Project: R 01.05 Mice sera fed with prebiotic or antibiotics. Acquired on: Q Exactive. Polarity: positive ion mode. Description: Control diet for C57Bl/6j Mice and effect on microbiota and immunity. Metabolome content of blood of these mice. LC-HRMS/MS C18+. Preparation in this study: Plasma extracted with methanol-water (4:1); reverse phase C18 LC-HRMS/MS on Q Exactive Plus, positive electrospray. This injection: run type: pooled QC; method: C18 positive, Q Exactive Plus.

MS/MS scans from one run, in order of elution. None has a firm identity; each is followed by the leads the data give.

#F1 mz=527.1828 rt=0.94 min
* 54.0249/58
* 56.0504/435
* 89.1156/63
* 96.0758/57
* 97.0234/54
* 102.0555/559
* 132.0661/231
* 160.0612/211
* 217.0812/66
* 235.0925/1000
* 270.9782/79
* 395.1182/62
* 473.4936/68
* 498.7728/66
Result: Unassigned.

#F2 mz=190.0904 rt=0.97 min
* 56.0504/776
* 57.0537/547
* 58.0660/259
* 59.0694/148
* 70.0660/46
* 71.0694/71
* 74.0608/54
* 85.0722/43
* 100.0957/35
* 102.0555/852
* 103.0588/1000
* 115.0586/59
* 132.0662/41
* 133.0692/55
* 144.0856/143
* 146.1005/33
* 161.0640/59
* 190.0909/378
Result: The ion is C7H13N2O4+. Class: Carboxylic acids and derivatives. The selected precursor is its M+1 isotope peak.

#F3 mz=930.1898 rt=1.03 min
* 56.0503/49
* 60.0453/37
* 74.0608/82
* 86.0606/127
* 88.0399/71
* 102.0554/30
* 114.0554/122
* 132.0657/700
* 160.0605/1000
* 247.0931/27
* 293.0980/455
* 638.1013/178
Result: No annotation.

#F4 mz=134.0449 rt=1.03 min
* 60.0453/484 "C2H6NO+ (loss of C2H2O3)"
* 81.0927/42
* 88.0400/1000 "C3H6NO2+ (loss of CH2O2)"
* 88.0761/49
* 122.8355/41
Result: [M+H]+ of C4H7NO4, probably Iminodiacetic acid, O=C(O)CNCC(=O)O. Class: Carboxylic acids and derivatives.
Chance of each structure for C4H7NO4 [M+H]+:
- Iminodiacetic acid, O=C(O)CNCC(=O)O (78%)
- something else (22%)

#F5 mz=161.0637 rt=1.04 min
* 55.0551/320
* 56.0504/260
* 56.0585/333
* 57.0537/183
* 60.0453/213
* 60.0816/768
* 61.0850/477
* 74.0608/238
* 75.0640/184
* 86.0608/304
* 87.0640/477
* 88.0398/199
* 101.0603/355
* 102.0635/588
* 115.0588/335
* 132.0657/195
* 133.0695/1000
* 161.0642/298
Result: The ion is C6H10NO4+. The selected precursor is its M+1 isotope peak.

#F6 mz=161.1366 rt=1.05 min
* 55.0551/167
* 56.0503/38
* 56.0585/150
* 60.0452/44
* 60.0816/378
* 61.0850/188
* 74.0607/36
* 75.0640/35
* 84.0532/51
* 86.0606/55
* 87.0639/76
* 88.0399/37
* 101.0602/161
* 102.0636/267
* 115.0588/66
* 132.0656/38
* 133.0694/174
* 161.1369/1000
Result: The ion is C8H18NO2+. The selected precursor is its M+1 isotope peak.

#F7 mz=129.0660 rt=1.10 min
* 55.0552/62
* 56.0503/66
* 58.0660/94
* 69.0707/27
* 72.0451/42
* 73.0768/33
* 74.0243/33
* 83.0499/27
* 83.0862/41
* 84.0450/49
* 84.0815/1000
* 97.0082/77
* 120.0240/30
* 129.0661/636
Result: The ion is C5H9N2O2+. Much of the strong signal is not assigned to this ion.

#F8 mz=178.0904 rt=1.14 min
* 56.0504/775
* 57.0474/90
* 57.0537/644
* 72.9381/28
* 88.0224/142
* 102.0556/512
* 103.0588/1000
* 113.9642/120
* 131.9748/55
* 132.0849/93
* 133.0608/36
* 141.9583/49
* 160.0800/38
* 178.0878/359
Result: The ion is C6H13N2O4+. The selected precursor is its M+1 isotope peak.

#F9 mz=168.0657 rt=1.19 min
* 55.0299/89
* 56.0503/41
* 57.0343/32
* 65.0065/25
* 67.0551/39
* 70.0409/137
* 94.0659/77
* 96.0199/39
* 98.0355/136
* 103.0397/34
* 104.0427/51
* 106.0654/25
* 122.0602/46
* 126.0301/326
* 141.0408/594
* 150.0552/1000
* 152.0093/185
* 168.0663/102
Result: C8H10NO3+; most likely C8H9NO3 as [M+H]+. No structure assigned.

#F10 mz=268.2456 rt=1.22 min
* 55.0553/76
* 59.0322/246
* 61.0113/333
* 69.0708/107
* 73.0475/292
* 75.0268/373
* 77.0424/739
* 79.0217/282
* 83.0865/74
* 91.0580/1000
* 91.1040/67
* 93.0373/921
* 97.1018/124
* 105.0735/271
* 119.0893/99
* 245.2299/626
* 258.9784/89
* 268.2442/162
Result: No annotation.

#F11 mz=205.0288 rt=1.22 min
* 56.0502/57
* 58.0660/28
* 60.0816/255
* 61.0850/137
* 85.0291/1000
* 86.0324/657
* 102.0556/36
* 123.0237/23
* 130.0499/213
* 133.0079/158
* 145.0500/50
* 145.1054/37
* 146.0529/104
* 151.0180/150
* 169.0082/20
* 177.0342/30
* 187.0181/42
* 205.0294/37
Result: No annotation.

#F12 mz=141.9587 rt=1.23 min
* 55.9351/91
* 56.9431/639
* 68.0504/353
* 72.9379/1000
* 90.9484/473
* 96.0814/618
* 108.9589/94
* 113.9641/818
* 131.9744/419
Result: Reads as inorganic or metal-containing ion.

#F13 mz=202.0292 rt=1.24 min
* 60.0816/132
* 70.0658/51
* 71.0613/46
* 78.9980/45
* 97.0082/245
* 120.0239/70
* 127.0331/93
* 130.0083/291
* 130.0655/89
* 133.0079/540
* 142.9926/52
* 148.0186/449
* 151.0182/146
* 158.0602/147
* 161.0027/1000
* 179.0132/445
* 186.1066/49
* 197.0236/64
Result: Not annotated.

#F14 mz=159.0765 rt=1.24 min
* 56.0503/521 "C3H6N+"
* 56.9430/254
* 71.0499/247 "C4H7O+ (loss of C2H4N2O2)"
* 72.0451/535 "C3H6NO+ (loss of C3H5NO2)"
* 72.9379/663
* 86.0608/266 "C4H8NO+ (loss of C2H3NO2)"
* 90.9483/313
* 93.0372/270
* 95.0861/542
* 102.0555/501 "C4H8NO2+ (loss of C2H3NO)"
* 113.9641/1000
* 114.0552/301 "C5H8NO2+ (loss of CH3NO)"
* 129.0660/812 "C5H9N2O2+ (loss of CH2O)"
* 130.0503/329 "C5H8NO3+ (loss of CH3N)"
* 131.9744/493
* 132.0657/480 "C5H10NO3+ (loss of HCN)"
* 141.0183/407
* 159.0764/653 "C6H11N2O3+ precursor"
Result: Tentative composition C6H11N2O3+.

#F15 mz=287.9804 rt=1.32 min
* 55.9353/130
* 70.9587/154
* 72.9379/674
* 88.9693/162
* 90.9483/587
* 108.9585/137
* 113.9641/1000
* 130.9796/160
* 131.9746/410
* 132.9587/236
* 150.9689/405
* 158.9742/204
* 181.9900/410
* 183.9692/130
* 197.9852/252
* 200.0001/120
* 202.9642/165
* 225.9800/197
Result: Reads as inorganic or metal-containing ion.
